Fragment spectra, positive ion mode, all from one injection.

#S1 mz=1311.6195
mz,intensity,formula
61.028,19,C2H5O2+
69.033,46,C4H5O+
81.033,33,C5H5O+
85.028,100,C4H5O2+
91.039,19,C3H7O3+
95.013,15,C5H3O2+
95.085,26,C7H11+
97.028,46,C5H5O2+
109.028,49,C6H5O2+
109.101,16,C8H13+
121.101,16,C9H13+
127.039,55,C6H7O3+
133.101,18,C10H13+
141.018,37,C6H5O4+
145.050,27,C6H9O4+
147.116,14,C11H15+
169.049,18,C8H9O4+
187.060,31,C8H11O5+
205.070,65,C8H13O6+
421.345,25,C30H45O+
439.357,32,C30H47O2+
457.366,21,C30H49O3+
Likely formula C61H98O30 ([M+H]+, ion C61H99O30+). (p = 0.89). It comes off at 4.6 min.

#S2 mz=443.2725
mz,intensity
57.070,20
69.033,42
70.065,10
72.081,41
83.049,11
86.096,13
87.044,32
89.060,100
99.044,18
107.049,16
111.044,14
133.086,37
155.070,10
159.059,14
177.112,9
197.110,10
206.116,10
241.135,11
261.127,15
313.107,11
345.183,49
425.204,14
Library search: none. Formula: undetermined. Fragments with one fitting formula: 155.070 C8H11O3+, 133.086 C6H13O3+, 111.044 C6H7O2+, 107.049 C7H7O+, 99.044 C5H7O2+, 89.060 C4H9O2+, 87.044 C4H7O2+, 86.096 C5H12N+, 83.049 C5H7O+, 72.081 C4H10N+, 70.065 C4H8N+, 69.033 C4H5O+, 57.070 C4H9+. Possible markers: 133.086 (polyethylene glycol unit), 89.060 (polyethylene glycol unit). It comes off at 4.6 min.

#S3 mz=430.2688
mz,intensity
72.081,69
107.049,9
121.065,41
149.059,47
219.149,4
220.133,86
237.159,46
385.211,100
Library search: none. Candidate ion formulas, none certain: C24H36N3O4+ 0.76. If right, neutral C24H35N3O4, [M+H]+. Under C24H36N3O4+: main product ions: 385.211 C22H29N2O4+, 237.159 C13H21N2O2+, 220.133 C13H18NO2+, 219.149 C13H19N2O+, 149.059 C9H9O2+, 121.065 C8H9O+, 107.049 C7H7O+, 72.081 C4H10N+. Losses from the precursor: C2H7N to 385.211. It comes off at 4.6 min.

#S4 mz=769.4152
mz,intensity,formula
70.065,12,C4H8N+
72.081,59,C4H10N+
86.096,18,C5H12N+
107.049,7,C7H7O+
110.072,5,C5H8N3+
120.081,5,C8H10N+
121.065,34,C8H9O+
149.059,30,C9H9O2+
213.161,6,
220.133,68,C13H18NO2+
227.079,5,
237.159,36,C13H21N2O2+
385.211,100,C22H29N2O4+
728.267,6,
759.481,5,
Best ion formula, uncertain: C44H57N4O8+. (p = 0.80). It comes off at 4.7 min.

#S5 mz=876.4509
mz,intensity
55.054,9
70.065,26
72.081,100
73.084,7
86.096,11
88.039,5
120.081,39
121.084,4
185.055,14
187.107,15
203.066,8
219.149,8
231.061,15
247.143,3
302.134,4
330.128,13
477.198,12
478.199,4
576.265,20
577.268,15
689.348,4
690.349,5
Likely formula C41H62N8O13 ([M+H]+, ion C41H63N8O13+). What was isolated is the M+1 isotope of that ion. (p = 0.81). It comes off at 4.7 min.

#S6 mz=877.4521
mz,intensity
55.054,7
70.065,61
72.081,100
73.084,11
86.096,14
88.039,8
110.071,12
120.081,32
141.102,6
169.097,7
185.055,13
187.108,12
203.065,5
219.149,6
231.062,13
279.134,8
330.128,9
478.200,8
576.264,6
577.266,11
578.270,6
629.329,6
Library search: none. Formula: undetermined. Fragments with one fitting formula: 169.097 C8H13N2O2+, 141.102 C7H13N2O+, 120.081 C8H10N+, 110.071 C5H8N3+, 88.039 C3H6NO2+, 86.096 C5H12N+, 72.081 C4H10N+, 70.065 C4H8N+, 55.054 C4H7+. Possible markers: 120.081 (phenylalanine immonium), 70.065 (proline immonium). It comes off at 4.7 min.

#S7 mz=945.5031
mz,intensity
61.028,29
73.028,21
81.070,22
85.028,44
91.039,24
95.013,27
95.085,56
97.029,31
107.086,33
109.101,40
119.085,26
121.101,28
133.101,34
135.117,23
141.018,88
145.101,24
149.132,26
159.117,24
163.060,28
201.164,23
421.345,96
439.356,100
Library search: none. Formula: undetermined. Fragments with one fitting formula: 159.117 C12H15+, 149.132 C11H17+, 145.101 C11H13+, 141.018 C6H5O4+, 135.117 C10H15+, 133.101 C10H13+, 121.101 C9H13+, 119.085 C9H11+, 109.101 C8H13+, 107.086 C8H11+, 97.029 C5H5O2+, 95.085 C7H11+, 95.013 C5H3O2+, 91.039 C3H7O3+, 85.028 C4H5O2+, 81.070 C6H9+, 73.028 C3H5O2+, 61.028 C2H5O2+. It comes off at 4.7 min.

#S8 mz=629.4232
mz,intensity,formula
74.060,3,
86.096,100,C5H12N+
87.044,4,C4H7O2+
89.060,18,
133.085,7,
157.133,28,C8H17N2O+
185.128,17,C9H17N2O2+
187.144,13,C9H19N2O2+
197.128,6,C10H17N2O2+
215.139,12,C10H19N2O3+
231.170,5,C11H23N2O3+
298.212,7,C15H28N3O3+
310.212,5,C16H28N3O3+
332.216,4,C15H30N3O5+
381.249,14,
399.259,11,C19H35N4O5+
494.332,11,C25H44N5O5+
512.342,4,C25H46N5O6+
Likely formula C30H56N6O8 ([M+H]+, ion C30H57N6O8+). This scan alone may not settle the call. (p = 0.87). It comes off at 4.8 min.

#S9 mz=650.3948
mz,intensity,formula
73.028,10,C3H5O2+
87.044,29,C4H7O2+
89.060,100,C4H9O2+
95.049,8,C6H7O+
111.044,8,C6H7O2+
133.086,54,C6H13O3+
137.059,6,C8H9O2+
140.071,8,
145.028,6,C9H5O2+
166.086,9,C9H12NO2+
177.054,10,C10H9O3+
177.112,16,C8H17O4+
279.113,7,
287.142,6,C21H19O+
305.148,13,
337.118,7,
418.173,8,
478.198,8,
510.221,6,
617.258,10,
618.260,18,
619.273,11,
Best ion formula, uncertain: C28H60NO15+. (p = 0.69). It comes off at 4.8 min.

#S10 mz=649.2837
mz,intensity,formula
72.081,9,C4H10N+
86.096,9,C5H12N+
122.060,17,C7H8NO+
140.070,22,C7H10NO2+
145.028,18,C9H5O2+
146.060,8,C9H8NO+
174.054,9,C10H8NO2+
177.054,27,C10H9O3+
204.065,11,C11H10NO3+
227.117,14,
231.065,9,C13H11O4+
265.154,21,C14H21N2O3+
287.138,23,C16H19N2O3+
304.137,8,
305.149,82,C16H21N2O4+
313.117,10,C17H17N2O4+
362.186,8,C22H24N3O2+
417.168,15,C26H25O5+
418.176,26,C24H24N3O4+
476.181,22,C26H26N3O6+
477.187,19,C23H29N2O9+
617.259,100,C33H37N4O8+
Best ion formula, uncertain: C34H41N4O9+. (p = 0.71). It comes off at 4.8 min.

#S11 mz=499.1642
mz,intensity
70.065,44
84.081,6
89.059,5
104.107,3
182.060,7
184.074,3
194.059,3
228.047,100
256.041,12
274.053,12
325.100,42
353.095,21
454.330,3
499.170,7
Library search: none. Candidate ion formulas, none certain: C24H27N4O6S+ 0.09. Fragments with one fitting formula: 89.059 C4H9O2+, 84.081 C5H10N+, 70.065 C4H8N+. Possible markers: 70.065 (proline immonium). It comes off at 4.8 min.

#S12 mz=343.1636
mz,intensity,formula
67.054,2,C5H7+
79.054,3,C6H7+
81.070,2,C6H9+
93.070,3,C7H9+
95.085,2,C7H11+
119.085,2,C9H11+
136.075,32,C8H10NO+
140.070,2,C7H10NO2+
162.091,2,C10H12NO+
164.070,27,C9H10NO2+
180.101,4,C10H14NO2+
196.098,2,
210.114,5,C14H14N2+•
211.123,19,C14H15N2+
224.131,7,C15H16N2+•
225.138,16,C15H17N2+
239.154,8,C16H19N2+
265.134,2,C17H17N2O+
269.127,4,C16H17N2O2+
283.142,5,
289.179,2,
343.164,100,precursor
Best ion formula, uncertain: C19H23N2O4+. Possibly formed in the source. (p = 0.88). It comes off at 4.8 min.

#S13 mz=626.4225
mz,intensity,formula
70.065,39,C4H8N+
74.060,8,C3H8NO+
86.096,100,C5H12N+
92.949,5,
115.086,46,C5H11N2O+
117.846,5,
157.133,12,C8H17N2O+
185.128,16,C9H17N2O2+
197.128,8,C10H17N2O2+
199.180,13,C11H23N2O+
215.139,9,C10H19N2O3+
216.134,8,C9H18N3O3+
227.173,12,
286.175,5,C13H24N3O4+
298.212,8,C15H28N3O3+
329.217,6,C15H29N4O4+
411.889,8,
494.326,8,
512.343,8,C25H46N5O6+
513.343,6,C29H45N4O4+
608.412,9,C30H54N7O6+
626.423,98,precursor
Likely formula C30H55N7O7 ([M+H]+, ion C30H56N7O7+). Likely class: Carboxylic acids and derivatives. (p = 0.75). It comes off at 5.0 min.

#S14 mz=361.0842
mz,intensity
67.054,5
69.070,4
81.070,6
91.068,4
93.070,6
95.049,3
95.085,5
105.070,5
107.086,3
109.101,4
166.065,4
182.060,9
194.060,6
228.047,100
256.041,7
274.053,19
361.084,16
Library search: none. Candidate ion formulas, none certain: C17H17N2O5S+ 0.56. If right, neutral C17H16N2O5S, [M+H]+. Under C17H17N2O5S+: peaks explained: 274.053 C14H12NO3S+, 256.041 C14H10NO2S+, 228.047 C13H10NOS+, 194.060 C13H8NO+, 182.060 C12H8NO+, 105.070 C8H9+, 95.085 C7H11+, 93.070 C7H9+, 81.070 C6H9+, 69.070 C5H9+, 67.054 C5H7+. It comes off at 5.0 min.

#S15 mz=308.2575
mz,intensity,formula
55.054,15,C4H7+
57.070,8,C4H9+
60.045,11,C2H6NO+
67.054,12,C5H7+
69.070,17,C5H9+
79.054,9,C6H7+
80.049,11,C5H6N+
81.070,22,C6H9+
82.065,41,C5H8N+
83.085,7,C6H11+
93.070,17,C7H9+
94.065,13,C6H8N+
95.085,19,C7H11+
97.101,7,C7H13+
105.070,16,C8H9+
107.086,17,C8H11+
112.075,8,C6H10NO+
206.083,22,
263.081,65,
281.091,22,
290.247,8,C19H32NO+
308.258,100,precursor
Ion formula C19H34NO2+; adduct and structure open. This ion alone may not settle the call. (p = 0.94). It comes off at 5.0 min.

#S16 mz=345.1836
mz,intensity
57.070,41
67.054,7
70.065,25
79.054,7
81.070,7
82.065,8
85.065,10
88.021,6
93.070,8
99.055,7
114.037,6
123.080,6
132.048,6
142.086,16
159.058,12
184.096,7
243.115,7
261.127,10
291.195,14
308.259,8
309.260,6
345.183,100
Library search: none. Candidate ion formulas, none certain: C16H29N2O4S+ 0.39. Fragments with one fitting formula: 142.086 C7H12NO2+, 123.080 C8H11O+, 99.055 C4H7N2O+, 93.070 C7H9+, 85.065 C5H9O+, 82.065 C5H8N+, 81.070 C6H9+, 79.054 C6H7+, 70.065 C4H8N+, 67.054 C5H7+, 57.070 C4H9+. Possible markers: 70.065 (proline immonium). It comes off at 5.1 min.

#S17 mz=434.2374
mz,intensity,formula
81.070,3,
107.086,3,
135.080,66,C9H11O+
181.086,100,C10H13O3+
237.124,3,
237.148,56,C14H21O3+
Likely formula C20H32O9 ([M+NH4]+, ion C20H36NO9+). (p = 0.73). It comes off at 5.1 min.

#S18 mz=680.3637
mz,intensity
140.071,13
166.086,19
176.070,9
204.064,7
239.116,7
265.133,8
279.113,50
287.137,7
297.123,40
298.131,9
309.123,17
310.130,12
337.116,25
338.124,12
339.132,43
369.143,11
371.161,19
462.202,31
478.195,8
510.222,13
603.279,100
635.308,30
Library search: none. Formula: undetermined. Losses from the precursor: C2H7N to 635.308. Fragments with one fitting formula: 140.071 C7H10NO2+. It comes off at 5.1 min.

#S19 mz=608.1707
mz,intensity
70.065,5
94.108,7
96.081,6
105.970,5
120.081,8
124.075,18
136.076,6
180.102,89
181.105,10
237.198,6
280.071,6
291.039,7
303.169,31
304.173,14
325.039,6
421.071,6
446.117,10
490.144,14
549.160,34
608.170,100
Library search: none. Candidate ion formulas, none certain: C26H30N3O14+ 0.29. Losses from the precursor: C6H10O5 to 446.117. Fragments with one fitting formula: 136.076 C8H10NO+, 124.075 C7H10NO+, 120.081 C8H10N+, 96.081 C6H10N+, 70.065 C4H8N+. It comes off at 5.1 min.

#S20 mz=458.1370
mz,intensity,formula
67.054,5,C5H7+
70.065,8,C4H8N+
81.070,3,
95.085,3,
116.070,14,C5H10NO2+
182.059,3,
194.059,4,
228.047,100,C13H10NOS+
256.042,7,C14H10NO2S+
274.053,10,C14H12NO3S+
315.079,34,C16H15N2O3S+
343.073,18,C17H15N2O4S+
Best ion formula, uncertain: C22H24N3O6S+. Likely class: Carboxylic acids and derivatives. (p = 0.65). It comes off at 5.2 min.
Structure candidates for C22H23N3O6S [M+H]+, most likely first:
  O=C(NC(CO)C(=O)N1CCCC1C(=O)O)C1CSC(c2ccc3ccccc3c2O)=N1 (in silico) (0.16)
  something else (0.84)

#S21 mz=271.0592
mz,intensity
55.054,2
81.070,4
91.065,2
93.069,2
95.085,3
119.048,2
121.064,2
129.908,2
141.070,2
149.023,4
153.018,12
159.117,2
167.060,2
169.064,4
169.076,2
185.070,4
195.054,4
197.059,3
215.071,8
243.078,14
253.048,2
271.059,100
Ion formula C15H11O5+; adduct and structure open. It comes off at 5.2 min.

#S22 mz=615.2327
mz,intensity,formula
72.081,5,C4H10N+
89.038,13,C7H5+
117.033,35,C8H5O+
135.044,3,
137.059,5,C8H9O2+
145.028,79,C9H5O2+
149.059,10,C9H9O2+
177.054,100,C10H9O3+
201.053,13,C12H9O3+
256.060,15,C14H10NO4+
291.065,3,
323.091,7,C19H15O5+
422.160,4,C24H24NO6+
439.185,49,C24H27N2O6+
615.231,7,precursor
Likely formula C34H34N2O9 ([M+H]+, ion C34H35N2O9+). (p = 0.70). It comes off at 5.2 min.

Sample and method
Species: Mus musculus
Mass spectrometer: Q Exactive
Preparation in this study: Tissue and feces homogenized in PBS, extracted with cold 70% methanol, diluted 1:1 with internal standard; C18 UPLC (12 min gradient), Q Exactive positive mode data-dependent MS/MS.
Sample: extract: 70% methanol; material: feces
Study: BAAT knockout mouse metabolome
